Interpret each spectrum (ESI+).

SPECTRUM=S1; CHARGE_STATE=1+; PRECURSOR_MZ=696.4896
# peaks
#1 227.2006 = 100 (C14H27O2+)
#2 215.1278 = 47 (C11H19O4+)
#3 259.1538 = 4 (C13H23O5+)
#4 184.0732 = 4
#5 97.1017 = 3
#6 95.0861 = 3
#7 125.0963 = 3
#8 197.1170 = 3
#9 303.1798 = 3
#10 199.1322 = 2
#11 81.0704 = 2
$$$$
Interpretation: Likely formula C35H66O12 ([M+NH4]+, ion C35H70NO12+). (p = 0.89). Eluted at 651 s.
Candidates for C35H66O12 [M+NH4]+, with the chance of each: CCCCCCCCCCCC(=O)OCCOCCOCCOCCOCCOCCOCCOC(=O)CCCCCCCC(=O)O (in silico): 0.14; C#CCOCCOCCOCCOCCOCCOCCOCCOCCOCCOCCOC(=O)CCCCCCCCCCC: 0.04; none of these: 0.82

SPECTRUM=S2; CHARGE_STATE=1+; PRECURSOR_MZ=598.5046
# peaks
#1 90.0555 = 100 (C3H8NO2+)
#2 326.2688 = 24 (C19H36NO3+)
#3 340.2845 = 22 (C20H38NO3+)
#4 121.1014 = 6 (C9H13+)
#5 95.0860 = 5 (C7H11+)
#6 81.0705 = 5 (C6H9+)
#7 344.2790 = 5
#8 83.0861 = 5 (C6H11+)
#9 97.1017 = 5 (C7H13+)
#10 135.1169 = 5 (C10H15+)
#11 255.2319 = 4 (C16H31O2+)
#12 358.2952 = 4 (C20H40NO4+)
#13 312.2534 = 3
#14 280.2634 = 3
#15 107.0859 = 3
#16 266.2484 = 3
#17 123.1170 = 3
#18 109.1018 = 3
#19 219.2103 = 3
#20 149.1322 = 2
#21 308.2600 = 2
#22 93.0704 = 2
#23 89.0603 = 2
#24 76.0400 = 2
$$$$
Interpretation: Likely formula C35H67NO6 ([M+H]+, ion C35H68NO6+). Likely class: Carboxylic acids and derivatives. (p = 0.84). Eluted at 690 s.

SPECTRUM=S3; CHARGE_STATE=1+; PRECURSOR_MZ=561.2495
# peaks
#1 515.2443 = 100 (C33H31N4O2+ (loss of CH2O2))
#2 487.2510 = 60 (C32H31N4O+ (loss of C2H2O3))
#3 561.2494 = 54 (C34H33N4O4+ precursor)
#4 459.2546 = 6 (C31H31N4+ (loss of C3H2O4))
#5 472.2261 = 4
#6 533.2526 = 3
#7 81.0705 = 3
#8 133.1012 = 3
#9 444.2319 = 3
#10 95.0858 = 3
#11 500.2198 = 3
#12 109.1015 = 2
#13 83.0859 = 2
$$$$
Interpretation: Tentative composition C34H33N4O4+. (p = 0.66). Eluted at 687 s.

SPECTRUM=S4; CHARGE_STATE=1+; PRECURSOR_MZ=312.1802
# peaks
#1 221.1172 = 100 (C13H17O3+ (loss of C3H9NO2))
#2 277.1433 = 69 (C16H21O4+ (loss of H2O + NH3))
#3 193.0494 = 44
#4 107.0495 = 31 (C7H7O+)
#5 129.0910 = 26 (C7H13O2+ (loss of C9H13NO3))
#6 172.0757 = 25
#7 235.1323 = 21
#8 167.0703 = 21 (C9H11O3+ (loss of C7H15NO2))
#9 83.0861 = 20 (C6H11+)
#10 249.1482 = 19 (C15H21O3+ (loss of CH5NO2))
#11 217.1214 = 17
#12 193.0855 = 16 (C11H13O3+ (loss of C5H13NO2))
#13 161.0958 = 15 (C11H13O+ (loss of C5H13NO4))
#14 295.1539 = 15 (C16H23O5+ (loss of NH3))
#15 179.0705 = 14 (C10H11O3+ (loss of C6H15NO2))
#16 207.1022 = 13 (C12H15O3+ (loss of C4H11NO2))
#17 277.1789 = 11
#18 210.1204 = 9
#19 95.0859 = 9 (C7H11+)
#20 231.1379 = 8 (C15H19O2+ (loss of CH7NO3))
#21 245.1172 = 8 (C15H17O3+ (loss of CH9NO2))
#22 263.1279 = 8 (C15H19O4+ (loss of CH7NO))
#23 109.1015 = 8 (C8H13+)
#24 119.0856 = 8 (C9H11+ (loss of C7H15NO5))
#25 189.1279 = 8 (C13H17O+ (loss of C3H9NO4))
#26 123.0807 = 7 (C8H11O+ (loss of C8H15NO4))
#27 259.1325 = 7 (C16H19O3+ (loss of 2 H2O + NH3))
#28 294.3153 = 7
$$$$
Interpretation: Likely formula C16H22O5 ([M+NH4]+, ion C16H26NO5+). (p = 0.88). Eluted at 627 s.

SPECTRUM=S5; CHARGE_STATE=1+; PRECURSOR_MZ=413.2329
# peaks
#1 413.2340 = 100 (C20H38NaO5S+ precursor)
#2 301.1077 = 44 (C12H22NaO5S+ (loss of C8H16))
#3 242.0946 = 31
#4 188.9829 = 14 (C4H6NaO5S+)
#5 117.0550 = 6 (C5H9O3+)
#6 81.0706 = 4 (C6H9+)
#7 121.1016 = 4 (C9H13+)
#8 95.0861 = 3 (C7H11+)
#9 173.0786 = 3 (C6H14NaO4+)
#10 109.1015 = 3 (C8H13+)
#11 133.1014 = 3 (C10H13+)
#12 118.0583 = 3
#13 191.1077 = 2 (C12H15O2+)
#14 107.0862 = 2 (C8H11+)
#15 145.0861 = 2 (C7H13O3+)
#16 119.0864 = 2 (C9H11+)
#17 109.0650 = 2 (C7H9O+)
#18 163.1109 = 2
#19 91.0550 = 2 (C7H7+)
#20 163.1487 = 2
#21 129.9700 = 2
#22 131.0708 = 2
#23 123.1170 = 2
#24 137.0591 = 2
#25 378.1983 = 2
#26 123.0808 = 1
#27 171.1022 = 1
#28 135.0816 = 1
$$$$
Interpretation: Likely formula C20H38O5S ([M+Na]+, ion C20H38NaO5S+). This ion alone may not settle the call. (p = 0.80). Eluted at 654 s.

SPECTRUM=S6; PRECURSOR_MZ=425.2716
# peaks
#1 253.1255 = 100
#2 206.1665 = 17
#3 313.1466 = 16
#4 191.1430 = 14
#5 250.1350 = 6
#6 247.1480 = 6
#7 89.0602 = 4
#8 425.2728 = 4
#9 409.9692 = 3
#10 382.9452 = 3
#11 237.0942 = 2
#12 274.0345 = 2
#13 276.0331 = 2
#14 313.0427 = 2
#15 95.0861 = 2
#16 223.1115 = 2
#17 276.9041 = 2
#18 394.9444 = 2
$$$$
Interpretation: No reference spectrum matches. Formula candidates: C24H41O4S+ (59% of fragment height). The first would be C24H40O4S as [M+H]+. If C24H41O4S+: assigned ions: 313.1466 C16H25O4S+, 253.1255 C14H21O2S+, 191.1430 C13H19O+. Eluted at 654 s.

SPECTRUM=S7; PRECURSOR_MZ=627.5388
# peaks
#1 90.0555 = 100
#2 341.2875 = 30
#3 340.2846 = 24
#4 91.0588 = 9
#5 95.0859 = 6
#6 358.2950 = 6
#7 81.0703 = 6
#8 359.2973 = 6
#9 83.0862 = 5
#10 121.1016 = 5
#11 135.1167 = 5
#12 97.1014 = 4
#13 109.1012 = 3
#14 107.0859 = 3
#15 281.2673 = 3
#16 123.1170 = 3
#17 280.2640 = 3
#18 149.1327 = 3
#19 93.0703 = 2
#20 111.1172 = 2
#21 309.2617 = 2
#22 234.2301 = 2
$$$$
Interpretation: Likely formula C37H71NO6 ([M+H]+, ion C37H72NO6+). Likely class: Carboxylic acids and derivatives. What was isolated is the M+1 isotope of that ion. (p = 0.82). Eluted at 672 s.

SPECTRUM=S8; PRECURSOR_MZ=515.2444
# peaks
#1 515.2439 = 100 (C33H31N4O2+ precursor)
#2 362.1878 = 49 (C22H24N3O2+ (loss of C11H7N))
#3 306.1251 = 23 (C18H16N3O2+)
#4 418.2501 = 21
#5 250.0626 = 12 (C14H8N3O2+)
#6 474.3127 = 12
#7 486.2042 = 5
#8 500.2213 = 3
#9 487.2490 = 1
#10 109.1016 = 1
#11 95.0861 = 1
#12 121.1015 = 1
$$$$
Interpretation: Tentative composition C33H31N4O2+. This ion alone may not settle the call. (p = 0.55). Eluted at 671 s.

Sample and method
Source given for the study: environmental samples
Mass spectrometer: Q Exactive
Preparation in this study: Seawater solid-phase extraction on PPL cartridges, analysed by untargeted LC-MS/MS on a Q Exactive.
Material: coastal sea water DOM
Extract: PPL solid-phase extraction
Project: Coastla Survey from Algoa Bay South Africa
